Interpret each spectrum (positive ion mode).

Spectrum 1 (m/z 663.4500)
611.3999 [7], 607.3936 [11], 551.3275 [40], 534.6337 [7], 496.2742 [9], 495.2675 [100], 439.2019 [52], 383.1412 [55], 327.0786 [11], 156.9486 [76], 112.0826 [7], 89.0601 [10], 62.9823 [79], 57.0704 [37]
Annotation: Ion formula probably C42H64O4P+. The call may need more than this one scan. Estimated probability 0.56. tR 14.1 min.
Chance of each structure for C42H63O4P [M+H]+: 10% Tris(2,4-di-tert-butylphenyl)phosphate, CC(C)(C)c1ccc(OP(=O)(Oc2ccc(C(C)(C)C)cc2C(C)(C)C)Oc2ccc(C(C)(C)C)cc2C(C)(C)C)c(C(C)(C)C)c1; 3% tris[4-(2,4,4-trimethylpentan-2-yl)phenyl] phosphate, CC(C)(C)CC(C)(C)c1ccc(OP(=O)(Oc2ccc(C(C)(C)CC(C)(C)C)cc2)Oc2ccc(C(C)(C)CC(C)(C)C)cc2)cc1; 3% tris(4-octylphenyl) phosphate, CCCCCCCCc1ccc(OP(=O)(Oc2ccc(CCCCCCCC)cc2)Oc2ccc(CCCCCCCC)cc2)cc1; 84% other
Peak assignments: 57.0704 C4H9+; 327.0786 C18H16O4P+; 383.1412 C22H24O4P+; 439.2019 C26H32O4P+; 495.2675 C30H40O4P+; 551.3275 C34H48O4P+; 607.3936 C38H56O4P+ loss of C4H8

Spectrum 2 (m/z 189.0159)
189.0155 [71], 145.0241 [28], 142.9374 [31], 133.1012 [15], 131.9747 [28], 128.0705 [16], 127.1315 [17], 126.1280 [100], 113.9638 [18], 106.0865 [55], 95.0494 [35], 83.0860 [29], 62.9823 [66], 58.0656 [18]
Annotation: No confident match or formula. tR 14.0 min.

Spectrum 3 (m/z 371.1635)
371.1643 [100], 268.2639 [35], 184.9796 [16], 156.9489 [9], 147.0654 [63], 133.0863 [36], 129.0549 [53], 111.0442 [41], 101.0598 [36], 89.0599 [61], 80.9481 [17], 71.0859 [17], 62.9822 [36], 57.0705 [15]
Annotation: Small ions: 89.0599 C4H9O2+, 71.0859 C5H11+, 57.0705 C4H9+. Often a marker: 89.0599 (polyethylene glycol unit); isomers are possible. tR 13.4 min.

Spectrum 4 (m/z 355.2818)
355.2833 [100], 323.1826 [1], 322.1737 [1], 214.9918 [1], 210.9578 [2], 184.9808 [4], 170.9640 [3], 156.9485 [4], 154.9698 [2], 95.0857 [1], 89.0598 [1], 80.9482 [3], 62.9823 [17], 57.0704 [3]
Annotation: Small ions: 95.0857 C7H11+, 89.0598 C4H9O2+, 57.0704 C4H9+. tR 13.5 min.

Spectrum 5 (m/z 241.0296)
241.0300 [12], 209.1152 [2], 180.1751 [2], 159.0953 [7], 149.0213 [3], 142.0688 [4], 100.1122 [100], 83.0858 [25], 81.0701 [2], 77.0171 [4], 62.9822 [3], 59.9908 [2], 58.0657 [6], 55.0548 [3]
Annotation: Ion formula C12H10NaO2S+; adduct and structure open. This ion alone may not settle the call. Much of the strong signal is not assigned to this ion. tR 13.4 min.

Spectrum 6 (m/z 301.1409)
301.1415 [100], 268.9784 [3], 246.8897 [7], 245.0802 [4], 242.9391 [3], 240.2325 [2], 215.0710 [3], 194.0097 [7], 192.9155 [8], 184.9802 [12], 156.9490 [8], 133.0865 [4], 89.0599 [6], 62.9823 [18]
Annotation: Ion C16H22NaO4+, likely [M+Na]+ of C16H22O4; structure open. tR 14.0 min.

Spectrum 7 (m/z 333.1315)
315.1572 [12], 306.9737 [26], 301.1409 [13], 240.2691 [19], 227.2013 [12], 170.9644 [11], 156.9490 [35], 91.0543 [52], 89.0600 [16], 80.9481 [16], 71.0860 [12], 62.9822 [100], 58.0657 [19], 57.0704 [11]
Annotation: Small ions: 91.0543 C7H7+, 89.0600 C4H9O2+, 71.0860 C5H11+, 58.0657 C3H8N+, 57.0704 C4H9+. Often a marker: 91.0543 (benzyl or tropylium), 89.0600 (polyethylene glycol unit); isomers are possible. tR 13.3 min.

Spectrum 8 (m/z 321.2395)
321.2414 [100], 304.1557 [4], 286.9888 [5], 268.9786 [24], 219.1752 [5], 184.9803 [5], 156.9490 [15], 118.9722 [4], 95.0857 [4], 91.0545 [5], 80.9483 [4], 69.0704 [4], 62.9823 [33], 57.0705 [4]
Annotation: Ion formula probably C18H34NaO3+. The call may need more than this one scan. tR 14.1 min.

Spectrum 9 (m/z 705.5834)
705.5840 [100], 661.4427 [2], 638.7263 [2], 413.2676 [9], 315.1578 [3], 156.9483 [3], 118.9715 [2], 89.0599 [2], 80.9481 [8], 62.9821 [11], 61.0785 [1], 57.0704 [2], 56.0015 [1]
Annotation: Small ions: 89.0599 C4H9O2+, 57.0704 C4H9+. Often a marker: 89.0599 (polyethylene glycol unit); isomers are possible. tR 13.3 min.

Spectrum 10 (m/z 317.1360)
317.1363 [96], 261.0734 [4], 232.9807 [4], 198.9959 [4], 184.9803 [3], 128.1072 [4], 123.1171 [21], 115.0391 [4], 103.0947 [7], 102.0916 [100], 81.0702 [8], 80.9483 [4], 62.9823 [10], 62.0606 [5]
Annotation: Small ions: 123.1171 C9H15+, 81.0702 C6H9+, 62.0606 C2H8NO+. tR 13.3 min.

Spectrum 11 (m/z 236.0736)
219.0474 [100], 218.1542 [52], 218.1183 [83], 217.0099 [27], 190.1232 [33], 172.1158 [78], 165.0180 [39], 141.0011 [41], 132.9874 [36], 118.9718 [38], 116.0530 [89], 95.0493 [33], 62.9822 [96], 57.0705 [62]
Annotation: Ion formula probably C12H14NO2S+. tR 13.4 min.

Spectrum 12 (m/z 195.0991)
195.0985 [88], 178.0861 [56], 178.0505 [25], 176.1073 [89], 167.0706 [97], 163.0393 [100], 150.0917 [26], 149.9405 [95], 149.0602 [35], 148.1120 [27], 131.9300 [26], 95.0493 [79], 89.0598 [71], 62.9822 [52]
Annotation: Ion formula probably C9H16NaO3+. The call may need more than this one scan. tR 13.4 min.

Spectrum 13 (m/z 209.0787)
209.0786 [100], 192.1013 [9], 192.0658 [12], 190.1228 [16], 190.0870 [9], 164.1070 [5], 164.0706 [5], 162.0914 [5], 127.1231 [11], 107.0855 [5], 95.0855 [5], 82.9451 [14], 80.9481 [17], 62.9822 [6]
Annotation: Small ions: 107.0855 C8H11+, 95.0855 C7H11+. tR 13.4 min.

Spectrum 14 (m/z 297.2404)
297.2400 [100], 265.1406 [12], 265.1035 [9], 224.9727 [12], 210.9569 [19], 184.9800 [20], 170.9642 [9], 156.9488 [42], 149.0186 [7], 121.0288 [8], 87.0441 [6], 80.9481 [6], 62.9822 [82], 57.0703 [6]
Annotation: Small ions: 87.0441 C4H7O2+, 57.0703 C4H9+. tR 13.5 min.

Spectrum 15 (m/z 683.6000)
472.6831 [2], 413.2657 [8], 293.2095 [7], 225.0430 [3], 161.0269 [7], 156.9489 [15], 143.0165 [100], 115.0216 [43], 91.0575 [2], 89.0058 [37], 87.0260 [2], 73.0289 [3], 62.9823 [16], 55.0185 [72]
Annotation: Tentative formulas, best first: C42H83O4S+ (68% of fragment height). Small ions: 55.0185 C3H3O+. tR 14.0 min.

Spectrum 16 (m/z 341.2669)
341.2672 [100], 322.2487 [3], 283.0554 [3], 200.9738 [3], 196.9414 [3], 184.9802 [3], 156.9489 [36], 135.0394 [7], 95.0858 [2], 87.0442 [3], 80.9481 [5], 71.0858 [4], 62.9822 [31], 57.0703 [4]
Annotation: Small ions: 95.0858 C7H11+, 87.0442 C4H7O2+, 71.0858 C5H11+, 57.0703 C4H9+. tR 14.1 min.

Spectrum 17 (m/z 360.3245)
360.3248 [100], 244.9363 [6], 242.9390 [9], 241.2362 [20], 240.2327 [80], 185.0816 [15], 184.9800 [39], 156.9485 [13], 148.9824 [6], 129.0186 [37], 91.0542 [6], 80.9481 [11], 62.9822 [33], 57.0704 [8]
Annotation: Small ions: 91.0542 C7H7+, 57.0704 C4H9+. tR 13.3 min.

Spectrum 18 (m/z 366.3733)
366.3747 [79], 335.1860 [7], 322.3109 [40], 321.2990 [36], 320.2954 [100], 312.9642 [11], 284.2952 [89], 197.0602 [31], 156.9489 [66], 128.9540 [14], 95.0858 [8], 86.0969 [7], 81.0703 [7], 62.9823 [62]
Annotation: Ion C24H48NO+, likely [M+H]+ of C24H47NO; structure open. Much of the strong signal is not assigned to this ion. tR 14.1 min.

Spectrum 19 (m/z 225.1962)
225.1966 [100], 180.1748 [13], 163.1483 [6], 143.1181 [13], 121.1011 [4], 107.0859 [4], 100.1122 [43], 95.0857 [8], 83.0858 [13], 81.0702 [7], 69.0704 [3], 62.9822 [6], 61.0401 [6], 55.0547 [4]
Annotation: Tentatively Dicyclohexylurea, O=C(NC1CCCCC1)NC1CCCCC1 or a related isomer (C13H24N2O, [M+H]+). Estimated probability 0.69. tR 13.5 min.
Chance of each structure for C13H24N2O [M+H]+: 37% Dicyclohexylurea, O=C(NC1CCCCC1)NC1CCCCC1; 63% other
Peak assignments: 55.0547 C4H7+; 69.0704 C5H9+; 81.0702 C6H9+; 83.0858 C6H11+; 95.0857 C7H11+; 100.1122 C6H14N+; 107.0859 C8H11+; 121.1011 C9H13+; 143.1181 C7H15N2O+ loss of C6H10; 163.1483 C12H19+ loss of CH6N2O; 180.1748 C12H22N+ loss of CH3NO; 225.1966 C13H25N2O+ precursor

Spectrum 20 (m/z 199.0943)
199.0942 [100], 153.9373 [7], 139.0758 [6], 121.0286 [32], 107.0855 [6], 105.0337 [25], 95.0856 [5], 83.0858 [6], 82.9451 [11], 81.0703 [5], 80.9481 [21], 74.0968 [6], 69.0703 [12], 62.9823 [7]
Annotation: Small ions: 83.0858 C6H11+, 69.0703 C5H9+. tR 13.5 min.

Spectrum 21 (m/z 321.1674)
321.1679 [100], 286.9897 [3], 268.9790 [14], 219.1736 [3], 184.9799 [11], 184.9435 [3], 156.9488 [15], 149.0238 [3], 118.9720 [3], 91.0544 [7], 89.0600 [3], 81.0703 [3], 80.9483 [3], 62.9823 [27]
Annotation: Ion formula C16H26NaO5+; adduct and structure open. This ion alone may not settle the call. tR 14.2 min.

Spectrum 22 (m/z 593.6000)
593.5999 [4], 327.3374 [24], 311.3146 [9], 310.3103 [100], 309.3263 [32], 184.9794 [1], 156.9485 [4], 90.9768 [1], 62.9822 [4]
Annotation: Tentatively CCCCCCCCCCCCCCCCCC(=O)NCCNC(=O)CCCCCCCCCCCCCCCCC or a related isomer (C38H76N2O2, [M+H]+). Estimated probability 0.52. tR 13.2 min.
Chance of each structure for C38H76N2O2 [M+H]+: 44% CCCCCCCCCCCCCCCCCC(=O)NCCNC(=O)CCCCCCCCCCCCCCCCC; 56% other
Peak assignments: 309.3263 C20H41N2+; 310.3103 C20H40NO+; 327.3374 C20H43N2O+; 593.5999 C38H77N2O2+ precursor

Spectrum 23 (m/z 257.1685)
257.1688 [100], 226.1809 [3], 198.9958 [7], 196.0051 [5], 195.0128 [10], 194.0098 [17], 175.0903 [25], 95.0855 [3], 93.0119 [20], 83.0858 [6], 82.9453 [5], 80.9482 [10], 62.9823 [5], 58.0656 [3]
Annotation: Ion formula probably C13H25N2OS+. tR 14.0 min.

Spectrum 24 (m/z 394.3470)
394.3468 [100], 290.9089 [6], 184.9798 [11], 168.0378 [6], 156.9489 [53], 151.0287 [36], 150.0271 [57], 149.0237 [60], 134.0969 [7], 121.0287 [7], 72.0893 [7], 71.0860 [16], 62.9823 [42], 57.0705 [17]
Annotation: Ion formula probably C28H44N+. The call may need more than this one scan. tR 14.2 min.

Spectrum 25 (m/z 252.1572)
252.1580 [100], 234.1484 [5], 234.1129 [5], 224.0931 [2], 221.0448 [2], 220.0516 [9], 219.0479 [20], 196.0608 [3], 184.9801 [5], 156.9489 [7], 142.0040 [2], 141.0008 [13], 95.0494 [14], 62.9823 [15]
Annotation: Unassigned. tR 14.1 min.

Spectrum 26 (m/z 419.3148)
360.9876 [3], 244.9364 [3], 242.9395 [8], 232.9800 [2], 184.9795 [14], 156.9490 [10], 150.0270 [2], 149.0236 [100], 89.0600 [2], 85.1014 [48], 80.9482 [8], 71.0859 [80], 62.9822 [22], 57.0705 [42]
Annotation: Ion C26H43O4+, likely [M+H]+ of C26H42O4; structure open. Estimated probability 0.96. tR 13.4 min.
Chance of each structure for C26H42O4 [M+H]+: 30% Diisononyl phthalate, CC(C)CCCCCCOC(=O)c1ccccc1C(=O)OCCCCCCC(C)C; 5% Bis(3,5,5-trimethylhexyl) phthalate, CC(CCOC(=O)c1ccccc1C(=O)OCCC(C)CC(C)(C)C)CC(C)(C)C; 3% bis(2,4-dimethylheptyl) benzene-1,2-dicarboxylate, CCCC(C)CC(C)COC(=O)c1ccccc1C(=O)OCC(C)CC(C)CCC; 62% other
Peak assignments: 57.0705 C4H9+; 71.0859 C5H11+; 85.1014 C6H13+; 149.0236 C8H5O3+

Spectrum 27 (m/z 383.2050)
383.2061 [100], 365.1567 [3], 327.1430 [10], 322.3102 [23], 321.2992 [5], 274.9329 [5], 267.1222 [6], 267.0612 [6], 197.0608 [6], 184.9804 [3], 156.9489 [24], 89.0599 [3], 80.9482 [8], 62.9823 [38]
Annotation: Losses from the precursor: C4H8 to 327.1430. Small ions: 89.0599 C4H9O2+. tR 14.1 min.

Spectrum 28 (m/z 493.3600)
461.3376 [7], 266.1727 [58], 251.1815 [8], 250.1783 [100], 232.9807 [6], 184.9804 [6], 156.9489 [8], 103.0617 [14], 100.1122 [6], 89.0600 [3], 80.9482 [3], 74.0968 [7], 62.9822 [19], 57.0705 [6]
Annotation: Small ions: 100.1122 C6H14N+, 74.0968 C4H12N+, 57.0705 C4H9+. tR 13.3 min.

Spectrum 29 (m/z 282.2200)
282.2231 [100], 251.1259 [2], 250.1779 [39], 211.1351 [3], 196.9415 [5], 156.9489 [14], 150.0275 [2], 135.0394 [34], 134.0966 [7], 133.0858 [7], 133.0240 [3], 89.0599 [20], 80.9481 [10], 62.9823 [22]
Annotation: Small ions: 134.0966 C9H12N+. tR 13.4 min.

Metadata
Instrument: Q Exactive
Method: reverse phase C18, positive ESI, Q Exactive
Run type: blank
Data set: ABX 3D Mouse Plates 1-16
MassIVE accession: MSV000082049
